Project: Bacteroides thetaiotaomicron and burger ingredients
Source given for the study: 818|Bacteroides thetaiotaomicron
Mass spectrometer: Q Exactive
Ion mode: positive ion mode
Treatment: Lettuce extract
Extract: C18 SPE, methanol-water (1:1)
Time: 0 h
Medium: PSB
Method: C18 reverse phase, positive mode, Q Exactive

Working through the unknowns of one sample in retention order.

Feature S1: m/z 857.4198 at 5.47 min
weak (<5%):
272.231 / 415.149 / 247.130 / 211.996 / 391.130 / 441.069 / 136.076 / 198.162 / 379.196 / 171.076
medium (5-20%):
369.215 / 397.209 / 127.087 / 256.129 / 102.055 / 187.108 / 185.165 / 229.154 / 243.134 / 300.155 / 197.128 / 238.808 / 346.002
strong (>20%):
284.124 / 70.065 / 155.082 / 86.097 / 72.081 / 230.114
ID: Small ions: 155.082 C7H11N2O2+, 86.097 C5H12N+, 70.065 C4H8N+.

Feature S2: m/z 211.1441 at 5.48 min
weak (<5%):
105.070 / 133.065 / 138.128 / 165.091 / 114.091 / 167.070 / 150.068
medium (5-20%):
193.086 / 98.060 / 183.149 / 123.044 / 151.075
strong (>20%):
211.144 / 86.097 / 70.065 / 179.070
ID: Neutral losses: CO to 183.149. [M+H]+ of C11H18N2O2; a weak lead is Cyclo(proline-leucine), CC(C)CC1NC(=O)C2CCCN2C1=O or something close to it. (p = 0.60).
Candidates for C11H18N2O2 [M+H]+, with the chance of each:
  Cyclo(proline-leucine), CC(C)CC1NC(=O)C2CCCN2C1=O (0.23)
  other (0.77)

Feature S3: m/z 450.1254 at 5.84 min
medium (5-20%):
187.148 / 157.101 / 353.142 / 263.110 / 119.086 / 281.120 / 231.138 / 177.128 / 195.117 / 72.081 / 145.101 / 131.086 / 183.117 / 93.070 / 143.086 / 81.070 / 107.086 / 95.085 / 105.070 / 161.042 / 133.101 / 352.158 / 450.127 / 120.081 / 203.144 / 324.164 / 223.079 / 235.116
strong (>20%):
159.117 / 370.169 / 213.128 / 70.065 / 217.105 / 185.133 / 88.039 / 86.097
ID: Neutral losses: SO3 to 370.169. C18H28NO8S2+; most likely C18H27NO8S2 as [M+H]+. No structure assigned. (p = 0.75)

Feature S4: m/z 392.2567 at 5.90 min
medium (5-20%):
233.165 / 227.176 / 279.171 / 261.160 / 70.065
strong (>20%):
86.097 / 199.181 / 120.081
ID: [M+H]+ of C21H33N3O4; a weak lead is Leu-Ile-Phe, CCC(C)C(NC(=O)C(N)CC(C)C)C(=O)NC(Cc1ccccc1)C(=O)O or something close to it. Likely class: Polypeptides. (p = 0.52).
Candidates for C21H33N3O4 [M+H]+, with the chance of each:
  Leu-Leu-Phe, CC(C)CC(N)C(=O)NC(CC(C)C)C(=O)NC(Cc1ccccc1)C(=O)O (0.14)
  Ile-Leu-Phe, CCC(C)C(N)C(=O)NC(CC(C)C)C(=O)NC(Cc1ccccc1)C(=O)O (0.05)
  Ile-Ile-Phe, CCC(C)C(N)C(=O)NC(C(=O)NC(Cc1ccccc1)C(=O)O)C(C)CC (0.04)
  Leu-Ile-Phe, CCC(C)C(NC(=O)C(N)CC(C)C)C(=O)NC(Cc1ccccc1)C(=O)O (0.03)
  other (0.74)

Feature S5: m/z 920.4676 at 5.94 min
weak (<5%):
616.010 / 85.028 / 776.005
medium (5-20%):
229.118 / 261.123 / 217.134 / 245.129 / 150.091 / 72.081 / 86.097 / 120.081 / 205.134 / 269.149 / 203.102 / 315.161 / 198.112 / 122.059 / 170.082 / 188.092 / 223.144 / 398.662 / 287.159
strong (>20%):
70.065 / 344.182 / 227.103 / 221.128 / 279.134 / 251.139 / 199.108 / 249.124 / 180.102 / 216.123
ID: Small ions: 150.091 C9H12NO+, 72.081 C4H10N+, 70.065 C4H8N+.

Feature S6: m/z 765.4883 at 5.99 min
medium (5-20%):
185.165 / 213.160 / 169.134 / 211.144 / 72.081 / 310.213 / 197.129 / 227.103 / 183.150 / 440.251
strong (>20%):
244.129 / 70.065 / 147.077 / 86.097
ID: C37H65N8O9+; most likely C37H64N8O9 as [M+H]+. No structure assigned. (p = 0.76)

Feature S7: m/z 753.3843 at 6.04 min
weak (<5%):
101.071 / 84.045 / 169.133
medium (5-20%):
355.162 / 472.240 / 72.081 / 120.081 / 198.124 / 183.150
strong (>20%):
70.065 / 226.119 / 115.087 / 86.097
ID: Small ions: 115.087 C5H11N2O+, 86.097 C5H12N+, 70.065 C4H8N+.

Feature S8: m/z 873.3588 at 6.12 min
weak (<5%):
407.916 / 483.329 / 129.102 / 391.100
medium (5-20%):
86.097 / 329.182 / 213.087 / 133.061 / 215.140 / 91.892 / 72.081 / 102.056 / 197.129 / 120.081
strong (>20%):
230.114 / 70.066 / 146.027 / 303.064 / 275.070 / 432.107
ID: Small ions: 86.097 C5H12N+, 72.081 C4H10N+, 70.066 C4H8N+.

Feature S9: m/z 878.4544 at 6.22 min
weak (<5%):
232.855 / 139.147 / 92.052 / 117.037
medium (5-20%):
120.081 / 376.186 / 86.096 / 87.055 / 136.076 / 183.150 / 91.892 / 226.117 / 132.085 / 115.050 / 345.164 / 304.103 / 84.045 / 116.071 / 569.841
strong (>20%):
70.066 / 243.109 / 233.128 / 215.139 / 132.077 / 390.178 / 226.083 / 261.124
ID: Small ions: 120.081 C8H10N+, 86.096 C5H12N+, 70.066 C4H8N+.

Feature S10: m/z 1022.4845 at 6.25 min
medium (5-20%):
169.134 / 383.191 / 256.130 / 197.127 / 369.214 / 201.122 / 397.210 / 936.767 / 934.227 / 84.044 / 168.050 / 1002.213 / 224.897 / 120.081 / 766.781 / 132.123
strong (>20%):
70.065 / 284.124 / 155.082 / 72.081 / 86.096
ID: Small ions: 155.082 C7H11N2O2+, 72.081 C4H10N+, 70.065 C4H8N+.

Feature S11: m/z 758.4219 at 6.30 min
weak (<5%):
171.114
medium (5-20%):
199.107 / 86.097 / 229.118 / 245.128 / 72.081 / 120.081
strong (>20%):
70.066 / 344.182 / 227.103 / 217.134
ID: Small ions: 86.097 C5H12N+, 72.081 C4H10N+, 70.066 C4H8N+.

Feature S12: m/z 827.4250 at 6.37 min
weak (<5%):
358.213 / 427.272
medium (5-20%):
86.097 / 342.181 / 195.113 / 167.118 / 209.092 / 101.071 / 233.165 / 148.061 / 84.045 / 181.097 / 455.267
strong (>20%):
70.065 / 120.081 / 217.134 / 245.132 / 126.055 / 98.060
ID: Small ions: 126.055 C6H8NO2+, 120.081 C8H10N+, 70.065 C4H8N+.

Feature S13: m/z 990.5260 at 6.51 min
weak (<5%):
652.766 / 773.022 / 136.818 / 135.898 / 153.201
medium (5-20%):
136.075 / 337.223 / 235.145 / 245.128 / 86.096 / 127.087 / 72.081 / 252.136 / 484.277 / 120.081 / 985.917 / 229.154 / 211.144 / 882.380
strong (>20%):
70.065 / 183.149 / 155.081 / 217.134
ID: Fragment formulas: 183.149 C10H19N2O+, 70.065 C4H8N+. C50H72N9O12+; most likely C50H71N9O12 as [M+H]+. No structure assigned. Likely class: Carboxylic acids and derivatives. (p = 0.89)

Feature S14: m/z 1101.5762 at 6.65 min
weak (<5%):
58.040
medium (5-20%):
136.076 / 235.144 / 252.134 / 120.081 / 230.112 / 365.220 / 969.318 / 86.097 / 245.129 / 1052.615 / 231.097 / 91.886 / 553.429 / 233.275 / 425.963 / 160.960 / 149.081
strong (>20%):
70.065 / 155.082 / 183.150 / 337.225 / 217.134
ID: C55H78N11O13+; most likely C55H77N11O13 as [M+H]+. No structure assigned. Likely class: Carboxylic acids and derivatives. The selected precursor is its M+1 isotope peak. (p = 0.81)

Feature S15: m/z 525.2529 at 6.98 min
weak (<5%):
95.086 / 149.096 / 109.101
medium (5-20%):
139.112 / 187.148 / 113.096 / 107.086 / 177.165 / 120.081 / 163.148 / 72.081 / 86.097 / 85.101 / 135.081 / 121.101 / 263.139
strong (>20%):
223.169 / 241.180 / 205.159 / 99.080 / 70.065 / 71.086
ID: Small ions: 99.080 C6H11O+, 71.086 C5H11+, 70.065 C4H8N+. Ranked ion formulas (unconfirmed): C28H37N4O4S+ 0.12.

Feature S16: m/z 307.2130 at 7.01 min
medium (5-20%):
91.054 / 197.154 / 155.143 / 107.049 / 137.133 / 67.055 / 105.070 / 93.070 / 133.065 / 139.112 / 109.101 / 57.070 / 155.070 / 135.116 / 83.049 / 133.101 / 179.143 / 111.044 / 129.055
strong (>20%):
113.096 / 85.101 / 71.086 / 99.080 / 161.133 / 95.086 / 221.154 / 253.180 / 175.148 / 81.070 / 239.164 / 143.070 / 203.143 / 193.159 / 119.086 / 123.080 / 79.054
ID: Small ions: 113.096 C7H13O+, 85.101 C6H13+, 71.086 C5H11+. Ranked ion formulas (unconfirmed): C16H27N4O2+ 0.22.
